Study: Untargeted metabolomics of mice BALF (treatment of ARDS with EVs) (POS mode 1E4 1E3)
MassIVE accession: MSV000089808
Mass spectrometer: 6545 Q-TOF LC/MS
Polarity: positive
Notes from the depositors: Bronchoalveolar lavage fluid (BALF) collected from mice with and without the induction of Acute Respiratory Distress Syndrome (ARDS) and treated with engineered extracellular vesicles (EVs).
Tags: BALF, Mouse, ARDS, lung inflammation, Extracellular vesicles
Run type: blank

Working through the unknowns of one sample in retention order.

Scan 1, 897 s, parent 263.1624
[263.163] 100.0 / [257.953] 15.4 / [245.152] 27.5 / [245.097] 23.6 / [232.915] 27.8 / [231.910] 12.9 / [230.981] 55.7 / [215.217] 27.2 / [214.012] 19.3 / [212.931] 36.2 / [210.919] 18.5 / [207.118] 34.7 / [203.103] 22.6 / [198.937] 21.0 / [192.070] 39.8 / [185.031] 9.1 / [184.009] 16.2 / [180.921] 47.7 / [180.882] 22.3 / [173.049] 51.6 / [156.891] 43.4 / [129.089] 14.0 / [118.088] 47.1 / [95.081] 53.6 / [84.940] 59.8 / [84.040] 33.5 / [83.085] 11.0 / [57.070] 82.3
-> Precursor loses H2O to 245.152. Formula: undetermined. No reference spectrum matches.

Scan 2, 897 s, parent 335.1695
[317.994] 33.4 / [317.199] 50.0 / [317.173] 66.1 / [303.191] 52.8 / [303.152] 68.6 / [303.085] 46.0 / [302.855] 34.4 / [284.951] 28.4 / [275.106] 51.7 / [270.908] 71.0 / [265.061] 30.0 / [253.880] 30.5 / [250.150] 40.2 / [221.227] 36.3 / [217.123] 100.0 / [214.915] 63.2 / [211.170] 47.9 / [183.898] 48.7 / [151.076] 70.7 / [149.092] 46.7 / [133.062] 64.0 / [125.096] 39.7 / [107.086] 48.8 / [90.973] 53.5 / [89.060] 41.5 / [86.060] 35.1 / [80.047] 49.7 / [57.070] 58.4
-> Formula: undetermined. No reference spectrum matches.

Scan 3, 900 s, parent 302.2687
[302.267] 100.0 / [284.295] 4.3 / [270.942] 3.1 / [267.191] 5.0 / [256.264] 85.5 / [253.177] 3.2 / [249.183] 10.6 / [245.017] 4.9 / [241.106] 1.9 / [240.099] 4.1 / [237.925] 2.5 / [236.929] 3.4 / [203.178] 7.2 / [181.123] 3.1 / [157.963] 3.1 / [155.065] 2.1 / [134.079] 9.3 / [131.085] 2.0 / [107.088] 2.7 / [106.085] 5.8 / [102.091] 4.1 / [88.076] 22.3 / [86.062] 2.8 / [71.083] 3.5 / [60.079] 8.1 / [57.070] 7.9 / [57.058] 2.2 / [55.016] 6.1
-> Likely formula C17H35NO3 ([M+H]+, ion C17H36NO3+). A better scan would help confirm this.
Peaks:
  m/z 302.267 precursor
  m/z 256.264 C16H34NO+ (CH2O2 lost)
  m/z 203.178 C15H23+ (C2H13NO3 lost)
  m/z 106.085 C4H12NO2+
  m/z 102.091 C5H12NO+
  m/z 88.076 C4H10NO+
  m/z 57.070 C4H9+

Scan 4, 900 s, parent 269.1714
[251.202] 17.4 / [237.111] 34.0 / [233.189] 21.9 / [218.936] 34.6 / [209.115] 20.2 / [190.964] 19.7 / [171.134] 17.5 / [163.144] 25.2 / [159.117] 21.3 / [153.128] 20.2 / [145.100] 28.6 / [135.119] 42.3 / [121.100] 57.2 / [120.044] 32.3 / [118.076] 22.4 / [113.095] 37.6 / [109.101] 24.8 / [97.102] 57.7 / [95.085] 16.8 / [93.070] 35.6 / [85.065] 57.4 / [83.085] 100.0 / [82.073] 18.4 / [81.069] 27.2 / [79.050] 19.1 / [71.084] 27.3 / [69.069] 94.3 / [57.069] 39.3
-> Formula: undetermined. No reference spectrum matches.

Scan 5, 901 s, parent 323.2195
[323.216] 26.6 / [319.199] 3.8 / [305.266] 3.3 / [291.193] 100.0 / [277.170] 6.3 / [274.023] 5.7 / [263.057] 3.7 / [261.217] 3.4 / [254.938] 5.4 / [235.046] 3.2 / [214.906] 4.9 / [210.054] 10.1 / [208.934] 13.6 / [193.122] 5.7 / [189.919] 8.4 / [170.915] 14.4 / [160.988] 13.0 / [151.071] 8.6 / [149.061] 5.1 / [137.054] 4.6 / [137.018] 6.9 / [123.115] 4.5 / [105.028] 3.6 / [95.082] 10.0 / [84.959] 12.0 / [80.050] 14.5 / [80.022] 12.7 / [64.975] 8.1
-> Tentative composition C19H31O4+. A better scan would help confirm this.
Peaks:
  m/z 291.193 C18H27O3+ (CH4O lost)
  m/z 193.122 C12H17O2+
  m/z 149.061 C9H9O2+

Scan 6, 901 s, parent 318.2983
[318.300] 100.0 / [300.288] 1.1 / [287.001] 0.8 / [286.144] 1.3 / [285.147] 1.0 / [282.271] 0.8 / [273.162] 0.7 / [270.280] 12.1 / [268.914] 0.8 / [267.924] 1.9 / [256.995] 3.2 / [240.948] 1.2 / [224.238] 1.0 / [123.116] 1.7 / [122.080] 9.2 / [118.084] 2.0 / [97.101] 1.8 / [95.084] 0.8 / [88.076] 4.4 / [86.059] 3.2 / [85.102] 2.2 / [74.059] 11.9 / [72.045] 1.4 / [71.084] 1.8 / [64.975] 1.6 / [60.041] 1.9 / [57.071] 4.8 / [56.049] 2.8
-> Tentative composition C18H40NO3+.
Peaks:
  m/z 318.300 precursor
  m/z 300.288 C18H38NO2+ (H2O lost)
  m/z 270.280 C17H36NO+ (CH4O2 lost)
  m/z 224.238 C15H30N+ (C3H10O3 lost)
  m/z 123.116 C9H15+
  m/z 122.080 C4H12NO3+
  m/z 97.101 C7H13+
  m/z 88.076 C4H10NO+
  m/z 86.059 C4H8NO+
  m/z 85.102 C6H13+
  m/z 74.059 C3H8NO+
  m/z 72.045 C3H6NO+
  m/z 71.084 C5H11+
  m/z 57.071 C4H9+
  m/z 56.049 C3H6N+

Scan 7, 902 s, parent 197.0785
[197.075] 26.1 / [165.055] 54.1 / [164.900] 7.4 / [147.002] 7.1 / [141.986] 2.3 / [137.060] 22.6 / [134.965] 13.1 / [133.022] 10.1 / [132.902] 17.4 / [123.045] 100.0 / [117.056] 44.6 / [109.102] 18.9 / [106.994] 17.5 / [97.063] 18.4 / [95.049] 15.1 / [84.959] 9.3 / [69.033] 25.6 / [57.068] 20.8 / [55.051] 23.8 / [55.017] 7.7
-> Formula: undetermined. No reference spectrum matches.

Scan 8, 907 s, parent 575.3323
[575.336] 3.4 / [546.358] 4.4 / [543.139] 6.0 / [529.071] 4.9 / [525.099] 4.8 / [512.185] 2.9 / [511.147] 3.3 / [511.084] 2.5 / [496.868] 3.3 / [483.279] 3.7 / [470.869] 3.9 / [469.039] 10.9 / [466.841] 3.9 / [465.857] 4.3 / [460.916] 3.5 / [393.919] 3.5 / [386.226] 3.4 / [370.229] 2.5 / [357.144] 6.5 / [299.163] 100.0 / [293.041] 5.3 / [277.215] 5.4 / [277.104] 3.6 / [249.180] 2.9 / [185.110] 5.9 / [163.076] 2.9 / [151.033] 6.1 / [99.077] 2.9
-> Tentative composition C34H48NaO6+. This ion alone may not settle the call.
Peaks:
  m/z 575.336 precursor
  m/z 357.144 C22H22NaO3+

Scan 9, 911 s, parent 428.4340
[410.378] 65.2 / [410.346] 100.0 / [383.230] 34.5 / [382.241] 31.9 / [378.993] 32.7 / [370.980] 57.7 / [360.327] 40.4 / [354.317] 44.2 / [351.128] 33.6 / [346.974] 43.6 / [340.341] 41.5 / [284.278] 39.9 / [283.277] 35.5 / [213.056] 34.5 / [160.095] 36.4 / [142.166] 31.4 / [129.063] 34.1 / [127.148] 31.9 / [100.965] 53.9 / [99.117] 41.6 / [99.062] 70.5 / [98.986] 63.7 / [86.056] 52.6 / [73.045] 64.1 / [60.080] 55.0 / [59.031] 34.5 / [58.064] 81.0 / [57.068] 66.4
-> Formula: undetermined. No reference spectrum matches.

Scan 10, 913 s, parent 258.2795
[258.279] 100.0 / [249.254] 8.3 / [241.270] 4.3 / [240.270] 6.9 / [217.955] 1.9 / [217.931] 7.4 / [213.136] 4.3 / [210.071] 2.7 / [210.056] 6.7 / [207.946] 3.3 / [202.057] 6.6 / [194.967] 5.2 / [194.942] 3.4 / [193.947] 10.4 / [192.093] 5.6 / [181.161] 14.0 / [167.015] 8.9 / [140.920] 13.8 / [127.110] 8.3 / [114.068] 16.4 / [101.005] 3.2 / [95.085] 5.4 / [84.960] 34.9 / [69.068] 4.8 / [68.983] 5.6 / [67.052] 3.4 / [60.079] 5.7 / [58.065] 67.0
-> Tentative composition C16H36NO+.

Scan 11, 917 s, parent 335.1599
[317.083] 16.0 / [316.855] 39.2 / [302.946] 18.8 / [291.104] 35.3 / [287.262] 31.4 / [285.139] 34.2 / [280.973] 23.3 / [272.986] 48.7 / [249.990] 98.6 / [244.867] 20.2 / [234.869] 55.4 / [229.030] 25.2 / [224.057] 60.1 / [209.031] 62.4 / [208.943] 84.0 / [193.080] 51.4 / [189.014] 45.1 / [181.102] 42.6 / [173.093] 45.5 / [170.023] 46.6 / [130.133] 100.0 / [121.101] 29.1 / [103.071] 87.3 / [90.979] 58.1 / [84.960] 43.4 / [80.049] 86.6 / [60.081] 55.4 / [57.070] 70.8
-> Formula: undetermined. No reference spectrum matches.

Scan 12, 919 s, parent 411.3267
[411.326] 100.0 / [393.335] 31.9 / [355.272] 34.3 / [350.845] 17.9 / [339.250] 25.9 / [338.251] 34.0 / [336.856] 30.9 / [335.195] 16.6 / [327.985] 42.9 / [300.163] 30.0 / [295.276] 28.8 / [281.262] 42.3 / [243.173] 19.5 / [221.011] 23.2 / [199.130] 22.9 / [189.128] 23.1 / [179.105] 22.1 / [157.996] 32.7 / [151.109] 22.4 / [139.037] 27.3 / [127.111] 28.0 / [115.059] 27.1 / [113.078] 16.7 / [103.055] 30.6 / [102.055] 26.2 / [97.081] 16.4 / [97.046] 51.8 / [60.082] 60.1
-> Formula: undetermined. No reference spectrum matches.

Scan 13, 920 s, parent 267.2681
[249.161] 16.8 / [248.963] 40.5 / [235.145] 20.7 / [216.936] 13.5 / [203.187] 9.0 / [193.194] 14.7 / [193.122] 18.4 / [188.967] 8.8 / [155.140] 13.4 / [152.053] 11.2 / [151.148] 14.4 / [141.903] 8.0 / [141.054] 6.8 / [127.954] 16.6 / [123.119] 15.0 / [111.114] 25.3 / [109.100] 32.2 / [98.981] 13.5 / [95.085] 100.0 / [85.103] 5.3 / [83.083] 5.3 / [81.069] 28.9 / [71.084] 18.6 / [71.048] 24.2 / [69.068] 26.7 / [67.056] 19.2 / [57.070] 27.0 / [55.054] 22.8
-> Likely formula C18H34O ([M+H]+, ion C18H35O+). Some main peaks are unassigned, so the spectrum may be mixed.

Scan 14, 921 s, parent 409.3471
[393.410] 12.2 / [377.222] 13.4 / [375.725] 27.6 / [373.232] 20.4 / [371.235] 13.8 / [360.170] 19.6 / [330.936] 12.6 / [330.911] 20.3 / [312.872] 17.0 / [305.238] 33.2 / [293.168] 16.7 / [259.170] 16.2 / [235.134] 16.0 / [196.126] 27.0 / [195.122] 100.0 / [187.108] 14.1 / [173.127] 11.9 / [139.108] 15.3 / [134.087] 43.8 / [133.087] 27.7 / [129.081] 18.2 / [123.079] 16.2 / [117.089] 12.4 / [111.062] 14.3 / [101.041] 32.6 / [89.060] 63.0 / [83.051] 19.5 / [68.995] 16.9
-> Formula: undetermined. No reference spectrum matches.

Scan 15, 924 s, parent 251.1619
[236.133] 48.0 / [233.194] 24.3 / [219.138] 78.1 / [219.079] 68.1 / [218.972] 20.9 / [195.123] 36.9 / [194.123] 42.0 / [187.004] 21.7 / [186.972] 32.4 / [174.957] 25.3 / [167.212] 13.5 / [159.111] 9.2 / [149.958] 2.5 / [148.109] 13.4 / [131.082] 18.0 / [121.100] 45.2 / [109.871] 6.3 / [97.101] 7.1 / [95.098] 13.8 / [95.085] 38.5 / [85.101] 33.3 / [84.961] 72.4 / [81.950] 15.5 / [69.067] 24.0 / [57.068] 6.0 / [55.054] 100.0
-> Tentative composition C13H24NaO3+. Some main peaks are unassigned, so the spectrum may be mixed.

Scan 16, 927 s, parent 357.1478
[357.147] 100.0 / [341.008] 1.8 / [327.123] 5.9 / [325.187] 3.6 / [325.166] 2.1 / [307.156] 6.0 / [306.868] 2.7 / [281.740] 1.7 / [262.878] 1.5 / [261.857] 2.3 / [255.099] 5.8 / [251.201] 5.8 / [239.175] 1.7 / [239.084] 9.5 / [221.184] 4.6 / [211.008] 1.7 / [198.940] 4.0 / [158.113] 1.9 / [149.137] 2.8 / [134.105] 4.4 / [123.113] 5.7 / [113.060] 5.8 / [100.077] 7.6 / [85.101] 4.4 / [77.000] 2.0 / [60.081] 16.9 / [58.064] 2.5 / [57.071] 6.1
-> Formula: undetermined. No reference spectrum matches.

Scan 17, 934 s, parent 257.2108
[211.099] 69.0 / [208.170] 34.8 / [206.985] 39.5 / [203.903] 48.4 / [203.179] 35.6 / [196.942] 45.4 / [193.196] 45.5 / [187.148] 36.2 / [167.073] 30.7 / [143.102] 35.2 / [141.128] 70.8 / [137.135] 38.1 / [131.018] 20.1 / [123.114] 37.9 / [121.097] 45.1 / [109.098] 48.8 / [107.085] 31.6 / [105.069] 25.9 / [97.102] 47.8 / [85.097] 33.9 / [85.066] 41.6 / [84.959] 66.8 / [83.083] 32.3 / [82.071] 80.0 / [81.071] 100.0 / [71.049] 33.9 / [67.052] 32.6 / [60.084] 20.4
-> Tentative composition C15H29O3+. Some main peaks are unassigned, so the spectrum may be mixed.

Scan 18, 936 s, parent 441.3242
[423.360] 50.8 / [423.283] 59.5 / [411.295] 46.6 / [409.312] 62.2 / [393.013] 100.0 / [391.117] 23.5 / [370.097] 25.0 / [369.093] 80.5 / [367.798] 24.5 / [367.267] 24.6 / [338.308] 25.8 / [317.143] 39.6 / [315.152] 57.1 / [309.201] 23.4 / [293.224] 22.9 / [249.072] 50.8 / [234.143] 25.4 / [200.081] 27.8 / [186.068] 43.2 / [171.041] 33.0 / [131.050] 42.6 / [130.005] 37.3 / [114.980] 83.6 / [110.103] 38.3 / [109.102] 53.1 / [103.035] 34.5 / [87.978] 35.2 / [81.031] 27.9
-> Formula: undetermined. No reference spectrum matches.

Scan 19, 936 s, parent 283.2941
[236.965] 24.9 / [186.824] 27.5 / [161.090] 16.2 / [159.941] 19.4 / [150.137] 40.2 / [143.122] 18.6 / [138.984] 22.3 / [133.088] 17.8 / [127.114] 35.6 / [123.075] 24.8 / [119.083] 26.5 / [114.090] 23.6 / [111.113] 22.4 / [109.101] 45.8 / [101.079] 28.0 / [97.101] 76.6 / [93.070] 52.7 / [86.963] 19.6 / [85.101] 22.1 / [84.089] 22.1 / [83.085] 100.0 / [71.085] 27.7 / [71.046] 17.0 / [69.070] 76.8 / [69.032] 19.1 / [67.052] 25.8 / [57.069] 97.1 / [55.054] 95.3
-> Formula: undetermined. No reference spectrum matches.
